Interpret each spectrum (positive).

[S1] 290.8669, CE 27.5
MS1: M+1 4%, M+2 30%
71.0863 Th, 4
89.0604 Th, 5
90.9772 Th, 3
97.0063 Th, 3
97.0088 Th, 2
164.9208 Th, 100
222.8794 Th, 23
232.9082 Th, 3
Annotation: Likely inorganic or metal-containing ion. Eluted at 40 s.

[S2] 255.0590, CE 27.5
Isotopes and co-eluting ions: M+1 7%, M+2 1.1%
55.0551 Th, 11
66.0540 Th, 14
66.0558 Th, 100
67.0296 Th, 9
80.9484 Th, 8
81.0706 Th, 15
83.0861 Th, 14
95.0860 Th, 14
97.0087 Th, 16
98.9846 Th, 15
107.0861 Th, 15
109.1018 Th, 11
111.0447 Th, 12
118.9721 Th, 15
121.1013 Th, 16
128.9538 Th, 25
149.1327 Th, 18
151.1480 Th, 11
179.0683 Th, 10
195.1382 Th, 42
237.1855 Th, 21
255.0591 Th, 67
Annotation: Fragments with one fitting formula: 67.0296 C3H3N2+. No confident formula. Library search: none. Eluted at 39 s.

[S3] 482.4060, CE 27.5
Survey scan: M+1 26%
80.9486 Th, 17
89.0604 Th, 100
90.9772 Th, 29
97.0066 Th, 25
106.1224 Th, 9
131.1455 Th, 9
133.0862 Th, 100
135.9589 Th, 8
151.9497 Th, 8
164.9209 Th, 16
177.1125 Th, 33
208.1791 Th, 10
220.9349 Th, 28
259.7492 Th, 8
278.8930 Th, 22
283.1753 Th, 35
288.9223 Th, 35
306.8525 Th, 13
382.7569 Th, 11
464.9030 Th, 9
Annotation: C25H56NO7+; most likely C25H52O7 as [M+NH4]+. No structure assigned. A better scan would help confirm this. Eluted at 40 s.
Chance of each structure for C25H52O7 [M+NH4]+: CCCCCCCCCCCCCOCCOCCOCCOCCOCCOCCO: 26%; CC(C)CCCCCCCCCCOCCOCCOCCOCCOCCOCCO: 4%; CCCCCCCCCCCC(C)OCCOCCOCCOCCOCCOCCO (in silico): 3%; not listed: 67%

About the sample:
Organism: Homo sapiens
MS platform: Thermo Q Exactive Orbitrap
This injection: material: Adipocyte spheroids; strain: TERT-hWA; time: day 12; treatment: adipogenic differentiation cocktail; extract: ACN phase; method: ACN phase; reversed phase C18; positive mode
Title: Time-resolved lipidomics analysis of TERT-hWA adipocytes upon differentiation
